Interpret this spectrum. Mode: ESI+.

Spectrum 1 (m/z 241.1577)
70.065	365	C4H8N+
84.080	324	C5H10N+
95.059	47	C5H7N2+
98.976	65
100.077	64	C5H10NO+
114.054	121	C5H8NO2+
116.109	44
123.067	44
124.074	56	C7H10NO+
126.058	43
128.107	126	C7H14NO+
144.101	43	C7H14NO2+ (C5H7NO lost)
150.055	46
168.103	82
196.097	93	C10H14NO3+ (C2H7N lost)
241.155	999	precursor
-> Best ion formula, uncertain: C12H21N2O3+. This scan alone may not settle the call. Elutes at 0.3 min.

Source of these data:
Sample origin: Homo sapiens
Acquired on: maXis
Preparation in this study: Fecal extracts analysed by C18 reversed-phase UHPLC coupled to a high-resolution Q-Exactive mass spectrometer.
Clinical group: healthy
Material: feces
Dataset: IBD Severity Part 2 Human Samples
